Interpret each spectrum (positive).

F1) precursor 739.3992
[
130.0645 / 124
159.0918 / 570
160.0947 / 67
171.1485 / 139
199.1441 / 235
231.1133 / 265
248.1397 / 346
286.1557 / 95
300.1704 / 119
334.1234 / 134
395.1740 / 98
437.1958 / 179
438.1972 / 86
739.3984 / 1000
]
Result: Fragments with one fitting formula: 159.0918 C10H11N2+. Retention time: 613 s.

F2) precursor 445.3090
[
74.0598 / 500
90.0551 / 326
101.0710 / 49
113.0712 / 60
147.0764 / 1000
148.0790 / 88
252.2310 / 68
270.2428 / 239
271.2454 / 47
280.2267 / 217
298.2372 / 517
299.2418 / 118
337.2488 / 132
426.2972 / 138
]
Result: Tentative composition C22H42N3O6+. The selected precursor is its M+1 isotope peak. Retention time: 627 s.

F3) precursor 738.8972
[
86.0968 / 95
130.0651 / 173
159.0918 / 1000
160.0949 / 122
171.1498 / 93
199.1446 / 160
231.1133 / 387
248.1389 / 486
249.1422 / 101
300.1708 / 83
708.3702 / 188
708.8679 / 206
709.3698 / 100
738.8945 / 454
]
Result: Fragments with one fitting formula: 171.1498 C9H19N2O+, 159.0918 C10H11N2+, 130.0651 C9H8N+, 86.0968 C5H12N+. Retention time: 632 s.

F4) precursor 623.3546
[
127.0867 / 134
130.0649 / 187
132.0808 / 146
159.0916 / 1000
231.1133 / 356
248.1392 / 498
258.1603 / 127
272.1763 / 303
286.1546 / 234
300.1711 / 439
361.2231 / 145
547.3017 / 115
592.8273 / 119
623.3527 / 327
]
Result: Fragments with one fitting formula: 159.0916 C10H11N2+, 132.0808 C9H10N+, 130.0649 C9H8N+, 127.0867 C6H11N2O+. Retention time: 641 s.

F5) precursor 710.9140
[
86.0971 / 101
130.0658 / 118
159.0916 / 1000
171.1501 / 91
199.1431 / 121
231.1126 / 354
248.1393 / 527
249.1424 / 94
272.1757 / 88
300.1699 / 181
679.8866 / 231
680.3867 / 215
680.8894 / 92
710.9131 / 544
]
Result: Fragments with one fitting formula: 159.0916 C10H11N2+, 130.0658 C9H8N+. Retention time: 642 s.

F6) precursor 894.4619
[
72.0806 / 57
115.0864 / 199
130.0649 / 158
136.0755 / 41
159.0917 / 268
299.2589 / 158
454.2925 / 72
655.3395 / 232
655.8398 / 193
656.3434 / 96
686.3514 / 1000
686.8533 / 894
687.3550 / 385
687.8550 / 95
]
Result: Fragments with one fitting formula: 159.0917 C10H11N2+, 130.0649 C9H8N+, 115.0864 C5H11N2O+, 72.0806 C4H10N+. Retention time: 648 s.

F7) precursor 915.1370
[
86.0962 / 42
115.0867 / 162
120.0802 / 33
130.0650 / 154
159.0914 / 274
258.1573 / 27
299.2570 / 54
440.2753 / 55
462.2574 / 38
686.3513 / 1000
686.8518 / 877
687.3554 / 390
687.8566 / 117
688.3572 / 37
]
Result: Fragments with one fitting formula: 159.0914 C10H11N2+, 130.0650 C9H8N+, 115.0867 C5H11N2O+. Retention time: 650 s.

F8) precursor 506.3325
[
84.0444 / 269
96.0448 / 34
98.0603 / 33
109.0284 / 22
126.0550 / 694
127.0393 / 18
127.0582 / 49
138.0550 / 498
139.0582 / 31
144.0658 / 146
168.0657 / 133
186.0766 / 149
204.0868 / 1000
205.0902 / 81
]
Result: Fragments with one fitting formula: 168.0657 C8H10NO3+, 144.0658 C6H10NO3+, 138.0550 C7H8NO2+, 126.0550 C6H8NO2+, 84.0444 C4H6NO+. Retention time: 660 s.

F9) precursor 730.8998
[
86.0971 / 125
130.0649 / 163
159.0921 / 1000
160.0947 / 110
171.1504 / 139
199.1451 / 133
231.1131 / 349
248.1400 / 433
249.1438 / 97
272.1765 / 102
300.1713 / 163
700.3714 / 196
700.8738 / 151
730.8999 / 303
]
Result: Fragments with one fitting formula: 159.0921 C10H11N2+, 130.0649 C9H8N+. Retention time: 664 s.

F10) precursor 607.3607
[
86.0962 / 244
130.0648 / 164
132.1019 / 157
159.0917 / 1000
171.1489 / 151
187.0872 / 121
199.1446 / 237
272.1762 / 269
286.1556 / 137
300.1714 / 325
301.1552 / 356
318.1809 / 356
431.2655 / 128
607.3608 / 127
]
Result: Fragments with one fitting formula: 171.1489 C9H19N2O+, 159.0917 C10H11N2+, 132.1019 C6H14NO2+, 130.0648 C9H8N+, 86.0962 C5H12N+. Retention time: 669 s.

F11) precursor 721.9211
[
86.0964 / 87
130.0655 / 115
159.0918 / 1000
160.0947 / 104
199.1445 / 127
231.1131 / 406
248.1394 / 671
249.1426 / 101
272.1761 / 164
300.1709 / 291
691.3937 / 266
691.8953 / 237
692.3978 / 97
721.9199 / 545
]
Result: Fragments with one fitting formula: 159.0918 C10H11N2+, 130.0655 C9H8N+, 86.0964 C5H12N+. Retention time: 672 s.

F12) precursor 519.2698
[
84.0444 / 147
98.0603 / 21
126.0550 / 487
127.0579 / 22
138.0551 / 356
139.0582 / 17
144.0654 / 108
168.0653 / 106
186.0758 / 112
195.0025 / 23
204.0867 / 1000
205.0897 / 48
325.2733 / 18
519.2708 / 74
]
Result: Ion formula C23H45NaO9P+; adduct and structure open. Another ion of the same compound would help confirm this. Some main peaks are unassigned, so the spectrum may be mixed. Retention time: 689 s.

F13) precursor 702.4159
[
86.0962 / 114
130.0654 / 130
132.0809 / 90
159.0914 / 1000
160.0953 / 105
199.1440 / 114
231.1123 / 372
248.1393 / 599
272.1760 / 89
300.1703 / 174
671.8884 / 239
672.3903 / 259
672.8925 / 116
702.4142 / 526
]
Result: Fragments with one fitting formula: 159.0914 C10H11N2+, 132.0809 C9H10N+, 130.0654 C9H8N+, 86.0962 C5H12N+. Formula candidates: C39H53FN7O4+, score 0.09. Retention time: 693 s.

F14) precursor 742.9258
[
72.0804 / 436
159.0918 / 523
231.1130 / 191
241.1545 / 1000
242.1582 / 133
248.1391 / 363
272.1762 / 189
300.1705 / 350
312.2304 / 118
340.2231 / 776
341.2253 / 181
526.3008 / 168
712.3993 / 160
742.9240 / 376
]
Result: Fragments with one fitting formula: 159.0918 C10H11N2+, 72.0804 C4H10N+. Retention time: 729 s.

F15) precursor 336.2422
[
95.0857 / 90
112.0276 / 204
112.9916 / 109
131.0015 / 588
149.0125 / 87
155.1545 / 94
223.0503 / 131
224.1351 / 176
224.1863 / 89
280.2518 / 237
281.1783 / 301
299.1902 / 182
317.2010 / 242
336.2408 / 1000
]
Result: Fragments with one fitting formula: 155.1545 C9H19N2+, 95.0857 C7H11+. Retention time: 818 s.

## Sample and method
Sample origin: Burkholderia cenocepacia
Acquired on: impact II
Method: positive mode, impact II
Genotype: wild type
Medium: synthetic CF sputum medium (SCFM2)
Strain: K56-2
Project: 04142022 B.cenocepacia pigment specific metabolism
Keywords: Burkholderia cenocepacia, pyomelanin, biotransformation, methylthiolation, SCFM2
